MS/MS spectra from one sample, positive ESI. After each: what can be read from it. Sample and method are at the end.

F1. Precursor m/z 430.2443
S above 50% of base peak: 81.0702 [C6H9+],109.0648 [C7H9O+],119.0856 [C9H11+],141.0912 [C8H13O2+],215.1075 [C14H15O2+],229.1227 [C15H17O2+],239.1078,243.1381,257.1171,271.1329,289.1436,303.1598 [C18H23O4+ (loss of C3H13NO4)],317.1384 [C18H21O5+ (loss of C3H15NO3)],321.1701 [C18H25O5+ (loss of C3H11NO3)],331.1541 [C19H23O5+ (loss of C2H13NO3)],349.1652 [C19H25O6+ (loss of C2H11NO2)],381.1941. M 10-50%: 211.1130.
Assignment: Ion C21H36NO8+, likely [M+NH4]+ of C21H32O8; structure open. (p = 0.93). Observed at 9.6 min.

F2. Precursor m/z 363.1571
S above 50% of base peak: 89.0598,97.1012 [C7H13+],107.0857 [C8H11+],119.0856 [C9H11+],151.0966 [C6H15O4+],157.1014 [C12H13+],171.0806 [C12H11O+ (loss of C9H13NaO3)],185.0963 [C13H13O+ (loss of C8H11NaO3)],189.0910 [C12H13O2+ (loss of C9H11NaO2)],203.1067 [C13H15O2+ (loss of C8H9NaO2)],217.1224 [C14H17O2+ (loss of C7H7NaO2)],231.1016 [C14H15O3+ (loss of C7H9NaO)],243.1380 [C16H19O2+ (loss of C5H5NaO2)],245.1172 [C15H17O3+ (loss of C6H7NaO)],263.1275 [C15H19O4+ (loss of C6H5Na)],271.1331 [C17H19O3+ (loss of C4H5NaO)],331.1540,331.1909.
Assignment: Best ion formula, uncertain: C21H24NaO4+. This ion alone may not settle the call. (p = 0.70). Observed at 9.7 min.

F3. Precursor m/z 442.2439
S above 50% of base peak: 210.9754. M 10-50%: 95.0856 [C7H11+],107.0857 [C8H11+],119.0855 [C9H11+],133.1012 [C10H13+],241.1235 [C16H17O2+],255.1389,273.1488,283.1328,285.0124,301.1437,315.1591 [C19H23O4+ (loss of C3H13NO4)],329.1381 [C19H21O5+ (loss of C3H15NO3)],333.1701 [C19H25O5+ (loss of C3H11NO3)],343.1543 [C20H23O5+ (loss of C2H13NO3)],361.1646 [C20H25O6+ (loss of C2H11NO2)],375.1802 [C21H27O6+ (loss of CH9NO2)],393.1908 [C21H29O7+ (loss of CH7NO)].
Assignment: Ion C22H36NO8+, likely [M+NH4]+ of C22H32O8; structure open. (p = 0.96). Observed at 9.7 min.

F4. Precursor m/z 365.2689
S above 50% of base peak: 95.0856 [C7H11+],97.1013 [C7H13+],109.1013 [C8H13+],131.0856 [C10H11+],173.1326 [C13H17+ (loss of C9H20O4)],185.1325 [C14H17+ (loss of C8H20O4)]. M 10-50%: 81.0701 [C6H9+],93.0700 [C7H9+],107.0856 [C8H11+],119.0856 [C9H11+],145.1013 [C11H13+],157.1013 [C12H13+],159.1170 [C12H15+],161.1326 [C12H17+],171.1169 [C13H15+ (loss of C9H22O4)],213.1275,273.1487,329.2479 [C22H33O2+ (loss of 2 H2O)].
Assignment: Ion C22H37O4+, likely [M+H]+ of C22H36O4; structure open. (p = 0.83). Observed at 9.7 min.

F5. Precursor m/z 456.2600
S above 50% of base peak: 95.0855 [C7H11+],107.0856 [C8H11+],109.0648 [C7H9O+],119.0856 [C9H11+],121.1012 [C9H13+],133.1011 [C10H13+],135.0805 [C9H11O+],269.1537,283.1330,297.1485,315.1593,329.1752 [C20H25O4+ (loss of C3H13NO4)],347.1856 [C20H27O5+ (loss of C3H11NO3)],357.1696 [C21H25O5+ (loss of C2H13NO3)],361.2015 [C21H29O5+ (loss of C2H9NO3)],375.1807 [C21H27O6+ (loss of C2H11NO2)],389.1959 [C22H29O6+ (loss of CH9NO2)],407.2127.
Assignment: Ion C23H38NO8+, likely [M+NH4]+ of C23H34O8; structure open. (p = 0.96). Observed at 9.7 min.

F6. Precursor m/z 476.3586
S above 50% of base peak: 476.3590 [C25H50NO7+ (precursor)]. M 10-50%: 81.0701 [C6H9+],93.0700 [C7H9+],95.0493 [C6H7O+],95.0857 [C7H11+],104.1071 [C5H14NO+],107.0856 [C8H11+],109.1013 [C8H13+],119.0857 [C9H11+],121.1013 [C9H13+],123.0805 [C8H11O+],133.1013 [C10H13+],135.0807 [C9H11O+],145.1015 [C11H13+]. W below 10%: 105.0699 [C8H9+],109.0648 [C7H9O+],171.1167 [C13H15+],427.2192.
Assignment: Best ion formula, uncertain: C25H50NO7+. This scan alone may not settle the call. (p = 0.68). Observed at 9.8 min.
Chance of each structure for C25H49NO7 [M+H]+: CCCCCCCCCCCCCCC(=O)OCC(O)COC(OCC[N+](C)(C)C)C(=O)[O-] (17%) | not listed (83%)

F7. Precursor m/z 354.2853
S above 50% of base peak: 103.0755 [C5H11O2+]. M 10-50%: 305.1756,337.2386. W below 10%: 87.0443 [C4H7O2+],107.0856 [C8H11+],145.1013 [C11H13+],167.0706,217.1226,245.1173,245.1541,259.1700,261.1852,277.2169,287.1647,288.2408,305.1387,319.2280,337.2011.
Assignment: Best ion formula, uncertain: C17H40NO6+. The call may need more than this one scan. (p = 0.60). Observed at 9.8 min.
Chance of each structure for C17H36O6 [M+NH4]+: CCOCC(C)OCC(C)OCC(C)OCC(C)OCC(C)O (9%) | CCOC(C)COC(C)COC(C)COC(C)COC(C)CO (3%) | not listed (88%)

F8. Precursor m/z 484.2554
S above 50% of base peak: 81.0701 [C6H9+],93.0700 [C7H9+],95.0493 [C6H7O+],95.0856 [C7H11+],105.0700 [C8H9+],107.0856 [C8H11+],109.0649 [C7H9O+],109.1013 [C8H13+],119.0856 [C9H11+],121.1014 [C9H13+],133.1013 [C10H13+],135.0805 [C9H11O+],149.0962 [C10H13O+],173.0964 [C12H13O+],177.0912 [C11H13O2+],357.2067 [C22H29O4+ (loss of C2H9NO5)],403.1706,435.1973.
Assignment: Ion C24H38NO9+, likely [M+NH4]+ of C24H34O9; structure open. This scan alone may not settle the call. (p = 0.86). Observed at 9.8 min.

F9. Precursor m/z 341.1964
S above 50% of base peak: 296.2951. M 10-50%: 95.0856 [C7H11+],107.0856 [C8H11+],119.0855 [C9H11+],133.1013 [C10H13+],157.1013 [C12H13+ (loss of C6H16O6)],185.0963 [C13H13O+ (loss of C5H16O5)],199.1120,203.1068,207.1014 [C12H15O3+ (loss of C6H14O3)],209.1536 [C13H21O2+ (loss of C5H8O4)],217.1227,227.1067 [C15H15O2+ (loss of C3H14O4)],231.1381 [C15H19O2+ (loss of C3H10O4)],235.0957,235.1302,245.1172 [C15H17O3+ (loss of C3H12O3)],277.1438 [C16H21O4+ (loss of C2H8O2)].
Assignment: The ion is C18H29O6+. This ion alone may not settle the call. (p = 0.92). Observed at 9.8 min.

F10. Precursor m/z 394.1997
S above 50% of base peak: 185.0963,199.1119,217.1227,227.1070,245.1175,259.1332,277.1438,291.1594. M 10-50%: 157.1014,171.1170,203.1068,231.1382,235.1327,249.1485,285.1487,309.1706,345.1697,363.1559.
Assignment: Likely calcium adduct ion: CaC15H34N2O7+. (p = 0.59). Observed at 9.8 min.

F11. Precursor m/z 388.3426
S above 50% of base peak: 132.1021 [C6H14NO2+],283.2635 [C18H35O2+ (loss of C4H11NO2)],388.3426 [C22H46NO4+ (precursor)]. M 10-50%: 114.0915 [C6H12NO+]. W below 10%: 81.0703,88.0758 [C4H10NO+],95.0857,107.0856,109.0650,119.0857,121.1013,133.1013,141.0910,150.1125,169.1223,233.0367,265.1806,353.2120.
Assignment: Tentatively 2-[bis(2-hydroxyethyl)amino]ethyl hexadecanoate, CCCCCCCCCCCCCCCC(=O)OCCN(CCO)CCO or a related isomer (C22H45NO4, [M+H]+). Class: Fatty Acyls. (p = 0.50). Observed at 9.9 min.
Chance of each structure for C22H45NO4 [M+H]+: 2-[bis(2-hydroxyethyl)amino]ethyl hexadecanoate, CCCCCCCCCCCCCCCC(=O)OCCN(CCO)CCO (43%) | not listed (57%)

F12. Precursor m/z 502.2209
S above 50% of base peak: 421.1416 [C22H26ClO6+ (loss of C2H11NO2)]. M 10-50%: 93.0700 [C7H9+],95.0492 [C6H7O+],95.0857 [C7H11+],107.0856 [C8H11+],109.0648 [C7H9O+],119.0857 [C9H11+],121.0647 [C8H9O+],133.1014 [C10H13+],135.0441 [C8H7O2+],135.0804 [C9H11O+],139.0392 [C7H7O3+],153.0551 [C8H9O3+],157.1014 [C12H13+],161.0963 [C11H13O+],375.1358 [C21H24ClO4+ (loss of C3H13NO4)],385.1643 [C19H28ClNO5+•],393.1472 [C21H26ClO5+ (loss of C3H11NO3)].
Assignment: Ion C24H37ClNO8+, likely [M+NH4]+ of C24H33ClO8; structure open. (p = 0.75). Observed at 9.9 min.

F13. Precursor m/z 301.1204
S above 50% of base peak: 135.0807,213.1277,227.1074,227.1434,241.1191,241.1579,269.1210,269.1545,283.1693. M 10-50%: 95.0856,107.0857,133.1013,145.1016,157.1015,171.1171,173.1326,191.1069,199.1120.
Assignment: Small ions: 173.1326 C13H17+, 171.1171 C13H15+, 157.1015 C12H13+, 145.1016 C11H13+, 135.0807 C9H11O+, 133.1013 C10H13+, 107.0857 C8H11+, 95.0856 C7H11+. Observed at 10.0 min.

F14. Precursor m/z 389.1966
S above 50% of base peak: 133.0650 [C9H9O+],181.1224 [C11H17O2+],205.0860 [C12H13O3+ (loss of C10H16O3)],313.1801 [C20H25O3+ (loss of C2H4O3)]. M 10-50%: 81.0701 [C6H9+],95.0856 [C7H11+],105.0701 [C8H9+],107.0856 [C8H11+],109.1015 [C8H13+],119.0855 [C9H11+],121.1013 [C9H13+],133.1012 [C10H13+],135.0806 [C9H11O+],145.1013 [C11H13+],269.1537 [C18H21O2+ (loss of C4H8O4)],297.1490 [C19H21O3+ (loss of C3H8O3)],357.1693 [C21H25O5+ (loss of CH4O)],357.2068.
Assignment: Ion C22H29O6+, likely [M+H]+ of C22H28O6; structure open. (p = 0.78). Observed at 10.1 min.

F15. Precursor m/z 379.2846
S above 50% of base peak: 81.0701 [C6H9+],93.0700 [C7H9+],95.0857 [C7H11+],97.1013 [C7H13+],107.0857 [C8H11+],109.1013 [C8H13+],119.0858 [C9H11+],121.1013 [C9H13+],133.1012 [C10H13+],145.1012 [C11H13+],157.1014 [C12H13+],159.1169 [C12H15+],171.1171 [C13H15+],173.1325 [C13H17+],187.1481 [C14H19+ (loss of C9H20O4)],199.1482 [C15H19+ (loss of C8H20O4)],347.1848. M 10-50%: 105.0701 [C8H9+].
Assignment: Ion C23H39O4+, likely [M+H]+ of C23H38O4; structure open. (p = 0.75). Observed at 10.1 min.

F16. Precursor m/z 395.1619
S above 50% of base peak: 89.0599 [C4H9O2+]. M 10-50%: 81.0702 [C6H9+],95.0856 [C7H11+],107.0857 [C8H11+],109.1013 [C8H13+],119.0857 [C9H11+],133.1013 [C10H13+],141.0550 [C7H9O3+],145.1015 [C11H13+],145.1225 [C8H17O2+],251.0470 [C12H12O4P+ (loss of C8H16O2)]. W below 10%: 83.0858 [C6H11+],93.0700 [C7H9+],121.1015 [C9H13+],135.0804 [C9H11O+],159.1172 [C12H15+],187.1124 [C13H15O+],363.1952.
Assignment: Ion C20H28O6P+, likely [M+H]+ of C20H27O6P; structure open. This scan alone may not settle the call. (p = 0.88). Observed at 10.1 min.
Chance of each structure for C20H27O6P [M+H]+: CCCCOCCOCCOP(=O)(Oc1ccccc1)Oc1ccccc1 (in silico) (16%) | not listed (84%)

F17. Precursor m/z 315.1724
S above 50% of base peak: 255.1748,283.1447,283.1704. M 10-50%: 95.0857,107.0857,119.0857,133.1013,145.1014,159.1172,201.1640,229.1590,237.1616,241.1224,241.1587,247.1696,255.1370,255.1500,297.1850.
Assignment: Small ions: 159.1172 C12H15+, 145.1014 C11H13+, 133.1013 C10H13+, 119.0857 C9H11+, 107.0857 C8H11+, 95.0857 C7H11+. Observed at 10.2 min.

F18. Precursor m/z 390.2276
S above 50% of base peak: 277.1227 [C19H17O2+ (loss of C3H15NO3)],309.1489 [C20H21O3+ (loss of C2H11NO2)],341.1754 [C21H25O4+ (loss of CH7NO)]. M 10-50%: 95.0855 [C7H11+],107.0856 [C8H11+],133.1012 [C10H13+],207.1175 [C16H15+ (loss of C6H17NO5)],223.1125,235.1122,249.1280,265.1225,279.1382 [C19H19O2+ (loss of C3H13NO3)],281.1537 [C19H21O2+ (loss of C3H11NO3)],311.1646 [C20H23O3+ (loss of C2H9NO2)],313.1798 [C20H25O3+ (loss of C2H7NO2)],355.2271. W below 10%: 119.0857 [C9H11+],295.1694 [C20H23O2+ (loss of C2H9NO3)].
Assignment: Ion C22H32NO5+, likely [M+NH4]+ of C22H28O5; structure open. (p = 0.72). Observed at 10.2 min.

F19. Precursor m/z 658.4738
S above 50% of base peak: 227.2009 [C14H27O2+]. M 10-50%: 89.0599 [C4H9O2+],119.0859 [C9H11+],133.0860 [C6H13O3+]. W below 10%: 93.0700 [C7H9+],95.0492 [C6H7O+],95.0857 [C7H11+],105.0699 [C8H9+],107.0855 [C8H11+],109.0651 [C7H9O+],109.1013 [C8H13+],133.1014 [C10H13+],135.0807 [C9H11O+],145.1016 [C11H13+],147.0804 [C10H11O+],149.0962 [C10H13O+],151.0758 [C9H11O2+],161.0967 [C11H13O+].
Assignment: Tentatively CCCCCCCCCCCC(=O)OCCOCCOCCOCCOCCOCCOCCOCCOCCOCCO or a related isomer (C32H64O12, [M+NH4]+). (p = 0.51). Observed at 10.4 min.
Chance of each structure for C32H64O12 [M+NH4]+: CCCCCCCCCCCC(=O)OCCOCCOCCOCCOCCOCCOCCOCCOCCOCCO (51%) | not listed (49%)

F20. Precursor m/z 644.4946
S above 50% of base peak: 89.0599 [C4H9O2+],133.0862 [C6H13O3+]. M 10-50%: 81.0701 [C6H9+],87.0443 [C4H7O2+],93.0700 [C7H9+],95.0493 [C6H7O+],95.0858 [C7H11+],105.0699 [C8H9+],109.1013 [C8H13+],119.0862 [C9H11+],121.1013 [C9H13+],133.1012 [C10H13+],135.0803 [C9H11O+],177.1125 [C8H17O4+],459.2830. W below 10%: 107.0857 [C8H11+],123.0806 [C8H11O+],145.1017 [C11H13+].
Assignment: Ion C32H70NO11+, likely [M+NH4]+ of C32H66O11; structure open. (p = 0.74). Observed at 10.4 min.
Chance of each structure for C32H66O11 [M+NH4]+: CCCCCCCCCCCCOCCOCCOCCOCCOCCOCCOCCOCCOCCOCCO (38%) | not listed (62%)

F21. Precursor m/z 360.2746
S above 50% of base peak: 181.0861 [C10H13O3+ (loss of C9H25NO2)]. M 10-50%: 135.0805 [C9H11O+],153.0912 [C9H13O2+],199.0966,213.1122. W below 10%: 91.0544 [C7H7+],93.0700 [C7H9+],107.0857 [C8H11+],109.1014,119.0858,139.0754 [C8H11O2+],163.0756 [C10H11O2+ (loss of C9H27NO3)],279.1963 [C17H27O3+ (loss of C2H11NO2)],283.1706,297.2063 [C17H29O4+ (loss of C2H9NO)],311.1637,311.1998,311.2246.
Assignment: Ion C19H38NO5+, likely [M+NH4]+ of C19H34O5; structure open. (p = 0.86). Observed at 10.6 min.

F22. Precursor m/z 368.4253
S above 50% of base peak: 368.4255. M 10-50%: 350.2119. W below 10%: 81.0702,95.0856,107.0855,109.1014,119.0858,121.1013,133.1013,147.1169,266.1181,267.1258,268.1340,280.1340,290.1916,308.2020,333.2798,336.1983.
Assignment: Best ion formula, uncertain: C25H54N+. The call may need more than this one scan. Observed at 10.6 min.

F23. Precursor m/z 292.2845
S above 50% of base peak: 85.1014 [C6H13+],89.0599,107.0704 [C4H11O3+ (loss of C12H27N)]. M 10-50%: 117.0912 [C6H13O2+ (loss of C10H25NO)],251.0472,275.2592 [C16H35O3+ (loss of NH3)]. W below 10%: 97.1010 [C7H13+ (loss of C9H25NO3)],135.1015 [C6H15O3+ (loss of C10H23N)],170.1491.
Assignment: Tentatively 2-(2-dodecoxyethoxy)ethanol, CCCCCCCCCCCCOCCOCCO or a related isomer (C16H34O3, [M+NH4]+). Class: Organooxygen compounds. (p = 0.53). Observed at 10.8 min.
Chance of each structure for C16H34O3 [M+NH4]+: 2-(2-dodecoxyethoxy)ethanol, CCCCCCCCCCCCOCCOCCO (53%) | 2-[2-(10-methylundecoxy)ethoxy]ethanol, CC(C)CCCCCCCCCOCCOCCO (4%) | 2-[2-(9-methylundecoxy)ethoxy]ethanol, CCC(C)CCCCCCCCOCCOCCO (3%) | not listed (40%)

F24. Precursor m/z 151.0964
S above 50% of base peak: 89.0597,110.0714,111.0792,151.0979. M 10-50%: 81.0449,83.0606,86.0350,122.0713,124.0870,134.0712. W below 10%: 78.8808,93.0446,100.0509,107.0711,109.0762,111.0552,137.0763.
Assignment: The ion is C6H15O4+. Observed at 11.0 min.

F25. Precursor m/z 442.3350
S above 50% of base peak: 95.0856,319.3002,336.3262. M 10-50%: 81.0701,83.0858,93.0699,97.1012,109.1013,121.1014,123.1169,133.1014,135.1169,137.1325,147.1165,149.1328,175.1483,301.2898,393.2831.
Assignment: Ranked ion formulas (unconfirmed): C25H48NO3S+ (score 0.73, explains 96%). Top candidate: [M+H]+ of C25H47NO3S. If C25H48NO3S+: peaks explained: 393.2831 C24H41O2S+, 336.3262 C22H42NO+, 319.3002 C22H39O+, 301.2898 C22H37+, 175.1483 C13H19+, 149.1328 C11H17+, 147.1165 C11H15+, 137.1325 C10H17+, 135.1169 C10H15+, 133.1014 C10H13+, 123.1169 C9H15+, 121.1014 C9H13+, 109.1013 C8H13+, 97.1012 C7H13+, 95.0856 C7H11+, 93.0699 C7H9+, 83.0858 C6H11+, 81.0701 C6H9+. Observed at 11.3 min.

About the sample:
Source given for the study: Ocean Environmental Samples
Acquired on: Q Exactive
Study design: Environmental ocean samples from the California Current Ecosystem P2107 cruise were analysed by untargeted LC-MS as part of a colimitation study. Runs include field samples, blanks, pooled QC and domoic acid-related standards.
Sample: method: Q Exactive
Project: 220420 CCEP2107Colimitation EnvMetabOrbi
Keywords: Ocean
Repository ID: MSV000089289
